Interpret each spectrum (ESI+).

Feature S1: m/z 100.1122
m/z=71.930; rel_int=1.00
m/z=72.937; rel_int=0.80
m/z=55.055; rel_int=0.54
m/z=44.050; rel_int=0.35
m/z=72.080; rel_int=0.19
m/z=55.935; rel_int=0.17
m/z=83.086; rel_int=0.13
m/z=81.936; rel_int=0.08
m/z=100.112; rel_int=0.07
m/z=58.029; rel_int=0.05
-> Ion C6H14N+, likely [M+H]+ of C6H13N; structure open. Some main peaks are unassigned, so the spectrum may be mixed.

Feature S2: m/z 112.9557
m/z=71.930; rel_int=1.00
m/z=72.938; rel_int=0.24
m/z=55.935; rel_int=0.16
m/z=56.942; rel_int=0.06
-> Likely inorganic or metal-containing ion. Estimated probability 0.80.

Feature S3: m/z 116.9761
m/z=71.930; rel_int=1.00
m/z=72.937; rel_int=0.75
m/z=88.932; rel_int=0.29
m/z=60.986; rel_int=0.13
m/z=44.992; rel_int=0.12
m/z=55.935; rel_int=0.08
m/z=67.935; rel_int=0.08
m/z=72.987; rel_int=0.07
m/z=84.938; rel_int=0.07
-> Likely inorganic or metal-containing ion. Estimated probability 0.80.

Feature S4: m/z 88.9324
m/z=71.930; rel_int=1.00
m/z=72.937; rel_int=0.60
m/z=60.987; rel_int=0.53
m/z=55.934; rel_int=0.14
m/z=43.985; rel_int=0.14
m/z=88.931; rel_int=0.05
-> Likely inorganic or metal-containing ion. Estimated probability 0.80.

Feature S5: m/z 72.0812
m/z=44.050; rel_int=1.00; ann=C2H6N+ loss of C2H4
m/z=55.934; rel_int=0.85
m/z=55.957; rel_int=0.15
m/z=42.034; rel_int=0.12; ann=C2H4N+ loss of C2H6
m/z=57.058; rel_int=0.10
-> Ion formula probably C4H10N+. Estimated probability 0.59.

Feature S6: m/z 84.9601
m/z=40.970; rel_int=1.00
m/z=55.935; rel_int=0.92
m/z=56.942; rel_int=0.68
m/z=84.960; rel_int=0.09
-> Likely inorganic or metal-containing ion. Estimated probability 0.80.

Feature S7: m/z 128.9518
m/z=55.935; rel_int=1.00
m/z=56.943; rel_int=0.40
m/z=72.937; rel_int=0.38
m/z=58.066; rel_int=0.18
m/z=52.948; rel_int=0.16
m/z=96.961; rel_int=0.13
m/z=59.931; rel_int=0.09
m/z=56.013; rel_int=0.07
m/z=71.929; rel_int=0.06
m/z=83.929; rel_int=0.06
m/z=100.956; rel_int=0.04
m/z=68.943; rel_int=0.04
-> Likely inorganic or metal-containing ion. Estimated probability 0.80.

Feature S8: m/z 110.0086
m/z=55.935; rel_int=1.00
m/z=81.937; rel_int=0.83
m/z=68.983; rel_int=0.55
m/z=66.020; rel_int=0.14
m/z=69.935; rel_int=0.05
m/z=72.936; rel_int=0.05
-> Likely inorganic or metal-containing ion. Estimated probability 0.80.

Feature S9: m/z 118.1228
m/z=44.050; rel_int=1.00; ann=C2H6N+ loss of C4H10O
m/z=72.081; rel_int=0.61; ann=C4H10N+ loss of C2H6O
m/z=58.065; rel_int=0.58; ann=C3H8N+ loss of C3H8O
m/z=59.073; rel_int=0.54
m/z=45.034; rel_int=0.43; ann=C2H5O+ loss of C4H11N
m/z=100.112; rel_int=0.26; ann=C6H14N+ loss of H2O
m/z=74.097; rel_int=0.24; ann=C4H12N+ loss of C2H4O
m/z=72.937; rel_int=0.22
m/z=118.123; rel_int=0.16; ann=C6H16NO+ precursor
m/z=71.930; rel_int=0.08
m/z=46.066; rel_int=0.07; ann=C2H8N+ loss of C4H8O
m/z=73.938; rel_int=0.04
m/z=85.938; rel_int=0.04
m/z=67.936; rel_int=0.04
-> Likely N,N-Diethylethanolamine, CCN(CC)CCO (C6H15NO, [M+H]+). Class: Organonitrogen compounds. Estimated probability 0.79.
Structure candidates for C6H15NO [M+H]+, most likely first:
  79% N,N-Diethylethanolamine, CCN(CC)CCO
  21% not listed

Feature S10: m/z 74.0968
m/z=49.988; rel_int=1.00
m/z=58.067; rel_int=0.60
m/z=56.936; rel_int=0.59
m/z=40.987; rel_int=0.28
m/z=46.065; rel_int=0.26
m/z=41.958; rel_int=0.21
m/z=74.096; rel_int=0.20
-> Composition C4H12N+; not identified further. May be an in-source fragment. Some main peaks are unassigned, so the spectrum may be mixed.

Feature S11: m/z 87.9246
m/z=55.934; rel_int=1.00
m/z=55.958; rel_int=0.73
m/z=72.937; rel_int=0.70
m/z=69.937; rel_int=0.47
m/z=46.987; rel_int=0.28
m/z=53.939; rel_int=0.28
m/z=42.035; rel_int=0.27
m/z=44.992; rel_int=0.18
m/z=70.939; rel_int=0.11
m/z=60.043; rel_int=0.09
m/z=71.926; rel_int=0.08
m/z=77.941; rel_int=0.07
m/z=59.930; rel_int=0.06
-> Likely inorganic or metal-containing ion. Estimated probability 0.80.

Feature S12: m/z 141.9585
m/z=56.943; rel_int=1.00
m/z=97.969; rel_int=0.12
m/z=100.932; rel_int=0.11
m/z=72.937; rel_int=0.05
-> Likely inorganic or metal-containing ion. Estimated probability 0.80.

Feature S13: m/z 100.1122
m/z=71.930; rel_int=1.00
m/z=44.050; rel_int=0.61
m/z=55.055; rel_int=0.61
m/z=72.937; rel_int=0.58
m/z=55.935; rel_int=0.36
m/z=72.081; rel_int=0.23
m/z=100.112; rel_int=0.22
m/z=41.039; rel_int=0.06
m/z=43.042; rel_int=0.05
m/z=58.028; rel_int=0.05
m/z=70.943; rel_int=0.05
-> Ion C6H14N+, likely [M+H]+ of C6H13N; structure open. Some main peaks are unassigned, so the spectrum may be mixed.

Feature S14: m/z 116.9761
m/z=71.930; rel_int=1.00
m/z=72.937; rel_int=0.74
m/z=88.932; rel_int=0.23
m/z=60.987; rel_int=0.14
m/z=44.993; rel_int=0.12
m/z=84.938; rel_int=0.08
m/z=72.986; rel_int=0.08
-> Likely inorganic or metal-containing ion. Estimated probability 0.80.

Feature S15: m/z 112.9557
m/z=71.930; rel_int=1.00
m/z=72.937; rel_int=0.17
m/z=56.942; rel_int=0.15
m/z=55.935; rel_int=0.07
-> Likely inorganic or metal-containing ion. Estimated probability 0.80.

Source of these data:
Source: Homo sapiens
MS platform: 6545 Q-TOF LC/MS
Sample: dose: 05 uL injection
Dataset: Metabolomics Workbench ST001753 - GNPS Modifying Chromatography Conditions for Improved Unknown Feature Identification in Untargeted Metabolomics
